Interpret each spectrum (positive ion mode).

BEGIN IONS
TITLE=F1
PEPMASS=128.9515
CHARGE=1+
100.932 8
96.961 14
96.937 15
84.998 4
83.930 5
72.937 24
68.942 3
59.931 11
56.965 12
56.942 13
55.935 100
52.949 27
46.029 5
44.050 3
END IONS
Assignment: Likely inorganic or metal-containing ion. Estimated probability 0.80.

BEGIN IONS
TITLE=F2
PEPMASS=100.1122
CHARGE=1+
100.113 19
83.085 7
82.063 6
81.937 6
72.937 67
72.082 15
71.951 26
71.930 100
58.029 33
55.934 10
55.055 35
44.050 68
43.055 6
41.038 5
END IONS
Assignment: C6H14N+; most likely C6H13N as [M+H]+. No structure assigned. Some main peaks are unassigned, so the spectrum may be mixed.

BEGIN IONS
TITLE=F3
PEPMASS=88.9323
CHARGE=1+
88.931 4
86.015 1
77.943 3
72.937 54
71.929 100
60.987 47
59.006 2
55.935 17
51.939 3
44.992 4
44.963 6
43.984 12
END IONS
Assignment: Likely inorganic or metal-containing ion. Estimated probability 0.80.

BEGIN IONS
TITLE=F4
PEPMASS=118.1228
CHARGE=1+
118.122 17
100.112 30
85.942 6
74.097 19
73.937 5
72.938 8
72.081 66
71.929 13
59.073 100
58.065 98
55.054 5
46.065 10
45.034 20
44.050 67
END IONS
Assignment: Likely N,N-Diethylethanolamine, CCN(CC)CCO (C6H15NO, [M+H]+). Likely class: Organonitrogen compounds. Estimated probability 0.79.
Peak formulas, by exact mass: 44.050: C2H6N+ loss of C4H10O; 45.034: C2H5O+ loss of C4H11N; 46.065: C2H8N+ loss of C4H8O; 55.054: C4H7+ loss of C2H9NO; 58.065: C3H8N+ loss of C3H8O; 72.081: C4H10N+ loss of C2H6O; 74.097: C4H12N+ loss of C2H4O; 100.112: C6H14N+ loss of H2O; 118.122: precursor
Candidates for C6H15NO [M+H]+, with the chance of each: N,N-Diethylethanolamine, CCN(CC)CCO, p=0.79; something else, p=0.21

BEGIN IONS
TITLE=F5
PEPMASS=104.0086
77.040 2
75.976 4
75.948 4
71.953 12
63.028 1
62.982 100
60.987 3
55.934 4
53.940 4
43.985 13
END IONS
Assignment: Likely inorganic or metal-containing ion. Estimated probability 0.80.

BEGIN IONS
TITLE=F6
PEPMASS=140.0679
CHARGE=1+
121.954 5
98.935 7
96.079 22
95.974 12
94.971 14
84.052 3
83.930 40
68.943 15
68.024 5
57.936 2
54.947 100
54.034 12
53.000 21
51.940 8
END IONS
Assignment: By mass alone: 68.024 C2H2N3+.

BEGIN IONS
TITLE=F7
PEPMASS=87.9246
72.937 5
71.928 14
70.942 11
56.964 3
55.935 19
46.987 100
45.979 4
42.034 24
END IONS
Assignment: Likely inorganic or metal-containing ion. Estimated probability 0.80.

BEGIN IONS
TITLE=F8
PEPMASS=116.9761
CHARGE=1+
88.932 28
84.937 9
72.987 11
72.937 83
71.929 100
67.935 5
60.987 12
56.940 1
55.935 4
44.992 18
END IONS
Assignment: Likely inorganic or metal-containing ion. Estimated probability 0.80.

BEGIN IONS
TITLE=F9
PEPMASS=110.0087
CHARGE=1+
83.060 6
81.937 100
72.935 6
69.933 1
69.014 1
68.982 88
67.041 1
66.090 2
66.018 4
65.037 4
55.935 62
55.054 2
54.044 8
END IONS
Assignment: Likely inorganic or metal-containing ion. Estimated probability 0.80.

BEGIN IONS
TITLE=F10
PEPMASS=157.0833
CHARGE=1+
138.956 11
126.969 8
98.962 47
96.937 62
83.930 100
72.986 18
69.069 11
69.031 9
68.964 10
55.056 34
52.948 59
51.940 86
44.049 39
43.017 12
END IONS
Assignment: By mass alone: 69.069 C5H9+, 43.017 C2H3O+.

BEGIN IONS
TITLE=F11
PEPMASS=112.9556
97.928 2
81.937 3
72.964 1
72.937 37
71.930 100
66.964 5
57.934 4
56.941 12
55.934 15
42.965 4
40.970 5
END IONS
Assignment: Likely inorganic or metal-containing ion. Estimated probability 0.80.

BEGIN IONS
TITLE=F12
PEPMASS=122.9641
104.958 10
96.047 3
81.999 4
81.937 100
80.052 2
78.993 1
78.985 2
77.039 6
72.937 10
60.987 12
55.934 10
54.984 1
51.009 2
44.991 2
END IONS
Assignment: Likely inorganic or metal-containing ion. Estimated probability 0.80.

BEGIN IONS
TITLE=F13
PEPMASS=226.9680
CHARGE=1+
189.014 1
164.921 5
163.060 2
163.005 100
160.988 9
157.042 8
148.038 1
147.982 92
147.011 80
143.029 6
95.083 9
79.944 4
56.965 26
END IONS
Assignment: Losses from the precursor: SO3 to 147.011. Tentative formulas, best first: C5H7O6S2+ (55% of fragment height).

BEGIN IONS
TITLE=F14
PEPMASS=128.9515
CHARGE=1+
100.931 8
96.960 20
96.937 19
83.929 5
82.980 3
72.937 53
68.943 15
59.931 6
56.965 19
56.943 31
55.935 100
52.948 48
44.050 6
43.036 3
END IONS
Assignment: Likely inorganic or metal-containing ion. Estimated probability 0.80.

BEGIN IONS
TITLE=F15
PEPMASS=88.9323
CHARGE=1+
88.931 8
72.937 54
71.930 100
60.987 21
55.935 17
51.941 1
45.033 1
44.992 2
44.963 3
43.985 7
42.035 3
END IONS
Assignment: Likely inorganic or metal-containing ion. Estimated probability 0.80.

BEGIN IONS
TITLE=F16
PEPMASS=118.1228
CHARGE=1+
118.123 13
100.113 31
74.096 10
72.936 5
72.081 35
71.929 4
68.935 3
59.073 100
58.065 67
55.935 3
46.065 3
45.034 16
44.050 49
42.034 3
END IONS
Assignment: Likely N,N-Diethylethanolamine, CCN(CC)CCO (C6H15NO, [M+H]+). Likely class: Organonitrogen compounds. Estimated probability 0.80.
Peak formulas, by exact mass: 44.050: C2H6N+ loss of C4H10O; 45.034: C2H5O+ loss of C4H11N; 58.065: C3H8N+ loss of C3H8O; 72.081: C4H10N+ loss of C2H6O; 74.096: C4H12N+ loss of C2H4O; 100.113: C6H14N+ loss of H2O; 118.123: precursor
Candidates for C6H15NO [M+H]+, with the chance of each: N,N-Diethylethanolamine, CCN(CC)CCO, p=0.80; something else, p=0.20

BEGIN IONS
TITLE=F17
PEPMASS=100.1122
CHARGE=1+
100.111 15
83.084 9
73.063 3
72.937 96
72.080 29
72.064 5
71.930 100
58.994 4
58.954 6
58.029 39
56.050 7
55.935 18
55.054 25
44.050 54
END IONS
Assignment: C6H14N+; most likely C6H13N as [M+H]+. No structure assigned. Some main peaks are unassigned, so the spectrum may be mixed.

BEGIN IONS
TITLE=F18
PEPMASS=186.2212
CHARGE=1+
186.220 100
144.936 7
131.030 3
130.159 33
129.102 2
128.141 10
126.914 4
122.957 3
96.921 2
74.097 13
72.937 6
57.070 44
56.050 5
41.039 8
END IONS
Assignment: Tentative composition C12H28N+. This spectrum alone may not be enough to confirm it. Estimated probability 0.84.
Peak formulas, by exact mass: 41.039: C3H5+; 57.070: C4H9+; 74.097: C4H12N+; 130.159: C8H20N+ loss of C4H8; 186.220: precursor

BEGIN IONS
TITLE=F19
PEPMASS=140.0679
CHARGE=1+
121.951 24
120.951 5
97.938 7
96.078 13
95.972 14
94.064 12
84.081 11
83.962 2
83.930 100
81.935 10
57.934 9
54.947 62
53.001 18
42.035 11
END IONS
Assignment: Losses from the precursor: CO2 to 96.078. By mass alone: 94.064 C6H8N+, 84.081 C5H10N+, 42.035 C2H4N+.

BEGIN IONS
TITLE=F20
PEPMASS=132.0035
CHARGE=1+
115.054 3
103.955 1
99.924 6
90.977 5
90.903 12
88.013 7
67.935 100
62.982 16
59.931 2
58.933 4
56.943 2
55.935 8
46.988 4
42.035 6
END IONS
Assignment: Likely inorganic or metal-containing ion. Estimated probability 0.80.

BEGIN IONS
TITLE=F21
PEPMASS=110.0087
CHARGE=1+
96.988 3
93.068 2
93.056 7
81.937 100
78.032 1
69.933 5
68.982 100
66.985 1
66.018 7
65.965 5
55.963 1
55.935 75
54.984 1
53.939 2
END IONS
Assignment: Likely inorganic or metal-containing ion. Estimated probability 0.80.

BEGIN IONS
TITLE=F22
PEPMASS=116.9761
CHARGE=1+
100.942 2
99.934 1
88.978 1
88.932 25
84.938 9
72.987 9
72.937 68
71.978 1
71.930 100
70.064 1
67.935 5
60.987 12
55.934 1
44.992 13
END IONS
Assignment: Likely inorganic or metal-containing ion. Estimated probability 0.80.

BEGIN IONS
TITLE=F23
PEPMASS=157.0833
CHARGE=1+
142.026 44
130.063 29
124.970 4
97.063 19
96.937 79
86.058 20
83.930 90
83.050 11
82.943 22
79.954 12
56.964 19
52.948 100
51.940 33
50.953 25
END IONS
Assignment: Likely inorganic or metal-containing ion. Estimated probability 0.80.

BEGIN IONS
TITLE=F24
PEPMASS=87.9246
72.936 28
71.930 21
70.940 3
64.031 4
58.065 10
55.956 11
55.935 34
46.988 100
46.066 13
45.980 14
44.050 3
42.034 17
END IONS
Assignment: Likely inorganic or metal-containing ion. Estimated probability 0.80.

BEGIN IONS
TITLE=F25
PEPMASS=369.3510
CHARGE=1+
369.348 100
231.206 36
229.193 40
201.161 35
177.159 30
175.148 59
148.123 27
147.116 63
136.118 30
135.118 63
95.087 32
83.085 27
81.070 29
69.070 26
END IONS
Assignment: Composition C27H45+; not identified further.

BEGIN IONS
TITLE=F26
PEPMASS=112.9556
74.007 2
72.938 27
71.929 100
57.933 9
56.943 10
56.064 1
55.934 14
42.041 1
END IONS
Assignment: Likely inorganic or metal-containing ion. Estimated probability 0.80.

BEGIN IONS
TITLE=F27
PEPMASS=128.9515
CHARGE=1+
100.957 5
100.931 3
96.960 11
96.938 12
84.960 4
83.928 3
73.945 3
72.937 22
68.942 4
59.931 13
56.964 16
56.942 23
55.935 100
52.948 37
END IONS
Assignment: Likely inorganic or metal-containing ion. Estimated probability 0.80.

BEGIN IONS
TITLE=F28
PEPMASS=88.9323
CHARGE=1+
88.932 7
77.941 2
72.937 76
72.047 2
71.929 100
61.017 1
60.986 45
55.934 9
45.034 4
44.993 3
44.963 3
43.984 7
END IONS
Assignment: Likely inorganic or metal-containing ion. Estimated probability 0.80.

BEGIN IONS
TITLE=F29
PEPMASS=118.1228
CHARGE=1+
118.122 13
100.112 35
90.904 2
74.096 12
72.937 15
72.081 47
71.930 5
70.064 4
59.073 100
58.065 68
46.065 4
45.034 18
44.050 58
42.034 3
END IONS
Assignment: Likely N,N-Diethylethanolamine, CCN(CC)CCO (C6H15NO, [M+H]+). Likely class: Organonitrogen compounds. Estimated probability 0.80.
Peak formulas, by exact mass: 44.050: C2H6N+ loss of C4H10O; 45.034: C2H5O+ loss of C4H11N; 58.065: C3H8N+ loss of C3H8O; 72.081: C4H10N+ loss of C2H6O; 74.096: C4H12N+ loss of C2H4O; 100.112: C6H14N+ loss of H2O; 118.122: precursor
Candidates for C6H15NO [M+H]+, with the chance of each: N,N-Diethylethanolamine, CCN(CC)CCO, p=0.80; something else, p=0.20

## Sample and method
Organism or sample type: Homo sapiens
Acquired on: 6545 Q-TOF LC/MS
Project: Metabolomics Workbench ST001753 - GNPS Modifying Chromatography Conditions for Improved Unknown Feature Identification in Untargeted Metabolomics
Tags: GNPS
MassIVE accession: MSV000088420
